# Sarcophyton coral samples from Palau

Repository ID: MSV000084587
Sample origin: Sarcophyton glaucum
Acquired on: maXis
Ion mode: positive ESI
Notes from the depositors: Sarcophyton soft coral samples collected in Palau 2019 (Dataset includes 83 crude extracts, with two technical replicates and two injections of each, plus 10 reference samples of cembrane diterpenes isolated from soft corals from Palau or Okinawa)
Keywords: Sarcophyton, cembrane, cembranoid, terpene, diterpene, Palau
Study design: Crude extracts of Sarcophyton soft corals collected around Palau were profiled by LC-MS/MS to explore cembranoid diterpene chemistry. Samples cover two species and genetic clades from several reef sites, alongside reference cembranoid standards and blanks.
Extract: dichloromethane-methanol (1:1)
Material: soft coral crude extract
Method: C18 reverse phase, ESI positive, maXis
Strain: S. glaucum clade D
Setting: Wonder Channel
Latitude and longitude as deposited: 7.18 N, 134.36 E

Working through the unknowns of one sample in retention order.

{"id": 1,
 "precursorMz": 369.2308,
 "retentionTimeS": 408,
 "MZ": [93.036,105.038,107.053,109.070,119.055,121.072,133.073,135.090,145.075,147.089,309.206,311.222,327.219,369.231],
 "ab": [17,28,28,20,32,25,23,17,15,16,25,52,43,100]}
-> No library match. No confident formula. Losses from the precursor: C2H2O to 327.219.

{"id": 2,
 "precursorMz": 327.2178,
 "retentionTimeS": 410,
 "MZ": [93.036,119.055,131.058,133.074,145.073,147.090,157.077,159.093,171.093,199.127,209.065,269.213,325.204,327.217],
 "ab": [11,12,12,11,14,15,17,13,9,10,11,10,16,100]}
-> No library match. No confident formula.

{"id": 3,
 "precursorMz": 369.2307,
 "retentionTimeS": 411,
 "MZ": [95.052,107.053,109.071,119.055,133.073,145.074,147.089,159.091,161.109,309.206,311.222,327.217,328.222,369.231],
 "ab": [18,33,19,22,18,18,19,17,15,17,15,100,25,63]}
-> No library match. No confident formula. By mass alone: 159.091 C10H11N2+. Possible markers: 159.091 (tryptophan immonium).

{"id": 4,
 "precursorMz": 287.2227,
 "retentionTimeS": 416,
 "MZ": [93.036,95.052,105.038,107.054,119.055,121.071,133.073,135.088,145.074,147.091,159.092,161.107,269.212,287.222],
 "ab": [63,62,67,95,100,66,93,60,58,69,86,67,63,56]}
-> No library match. No confident formula. Losses from the precursor: H2O to 269.212. By mass alone: 159.092 C10H11N2+. Possible markers: 159.092 (tryptophan immonium).

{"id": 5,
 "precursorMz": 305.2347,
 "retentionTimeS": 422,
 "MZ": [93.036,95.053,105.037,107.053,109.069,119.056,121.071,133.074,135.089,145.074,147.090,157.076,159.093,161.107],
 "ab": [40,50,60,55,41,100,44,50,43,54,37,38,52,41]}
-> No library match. No confident formula. By mass alone: 161.107 C10H13N2+.

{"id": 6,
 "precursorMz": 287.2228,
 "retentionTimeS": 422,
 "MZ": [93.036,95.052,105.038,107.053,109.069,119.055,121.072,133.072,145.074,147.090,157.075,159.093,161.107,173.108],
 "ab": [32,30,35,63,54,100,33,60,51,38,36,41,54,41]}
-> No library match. No confident formula. By mass alone: 161.107 C10H13N2+.

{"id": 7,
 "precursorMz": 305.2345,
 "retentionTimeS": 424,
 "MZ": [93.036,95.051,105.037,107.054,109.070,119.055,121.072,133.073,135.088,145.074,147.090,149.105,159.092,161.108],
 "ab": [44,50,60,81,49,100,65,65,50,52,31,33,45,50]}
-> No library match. No confident formula. By mass alone: 161.108 C10H13N2+, 159.092 C10H11N2+. Possible markers: 159.092 (tryptophan immonium).

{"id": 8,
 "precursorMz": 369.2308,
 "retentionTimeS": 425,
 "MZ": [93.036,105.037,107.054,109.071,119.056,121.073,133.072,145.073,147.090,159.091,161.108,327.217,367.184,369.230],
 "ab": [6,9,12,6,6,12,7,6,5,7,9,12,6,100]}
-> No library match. No confident formula. By mass alone: 159.091 C10H11N2+. Possible markers: 159.091 (tryptophan immonium).

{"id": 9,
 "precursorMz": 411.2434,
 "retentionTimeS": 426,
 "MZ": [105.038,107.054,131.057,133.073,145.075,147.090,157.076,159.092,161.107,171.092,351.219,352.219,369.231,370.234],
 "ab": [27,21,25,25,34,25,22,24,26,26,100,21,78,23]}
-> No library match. No confident formula. By mass alone: 171.092 C11H11N2+, 161.107 C10H13N2+, 159.092 C10H11N2+, 157.076 C10H9N2+. Possible markers: 159.092 (tryptophan immonium).

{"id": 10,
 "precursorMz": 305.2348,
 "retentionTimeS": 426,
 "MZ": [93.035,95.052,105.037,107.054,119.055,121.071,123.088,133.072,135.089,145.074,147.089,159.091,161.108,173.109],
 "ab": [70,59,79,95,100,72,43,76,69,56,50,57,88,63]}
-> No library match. No confident formula. By mass alone: 161.108 C10H13N2+.

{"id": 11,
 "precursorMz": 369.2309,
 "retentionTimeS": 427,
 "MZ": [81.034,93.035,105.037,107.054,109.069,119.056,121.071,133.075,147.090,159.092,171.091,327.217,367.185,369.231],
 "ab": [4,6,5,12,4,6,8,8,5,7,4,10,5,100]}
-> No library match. No confident formula. By mass alone: 159.092 C10H11N2+, 81.034 C5H5O+. Possible markers: 159.092 (tryptophan immonium).

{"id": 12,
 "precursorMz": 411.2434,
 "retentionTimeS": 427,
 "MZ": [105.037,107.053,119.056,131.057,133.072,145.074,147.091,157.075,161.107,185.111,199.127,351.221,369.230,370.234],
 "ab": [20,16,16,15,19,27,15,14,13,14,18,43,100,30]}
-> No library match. No confident formula. Losses from the precursor: C2H4O2 to 351.221. By mass alone: 161.107 C10H13N2+.

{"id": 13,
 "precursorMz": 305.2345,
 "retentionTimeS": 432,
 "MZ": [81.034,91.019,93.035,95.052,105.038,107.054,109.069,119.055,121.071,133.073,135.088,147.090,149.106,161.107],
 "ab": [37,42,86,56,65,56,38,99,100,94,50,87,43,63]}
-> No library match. No confident formula. By mass alone: 161.107 C10H13N2+, 81.034 C5H5O+.

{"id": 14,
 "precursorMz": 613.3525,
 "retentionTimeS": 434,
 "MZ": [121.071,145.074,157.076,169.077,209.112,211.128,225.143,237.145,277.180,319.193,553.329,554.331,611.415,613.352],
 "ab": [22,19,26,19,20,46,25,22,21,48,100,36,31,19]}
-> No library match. No confident formula. Losses from the precursor: C2H4O2 to 553.329. By mass alone: 157.076 C10H9N2+.

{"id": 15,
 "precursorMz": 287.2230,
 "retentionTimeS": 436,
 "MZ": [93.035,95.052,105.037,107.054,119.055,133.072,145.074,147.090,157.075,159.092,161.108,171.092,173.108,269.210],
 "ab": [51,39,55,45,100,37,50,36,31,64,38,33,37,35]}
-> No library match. No confident formula. By mass alone: 159.092 C10H11N2+. Possible markers: 159.092 (tryptophan immonium).
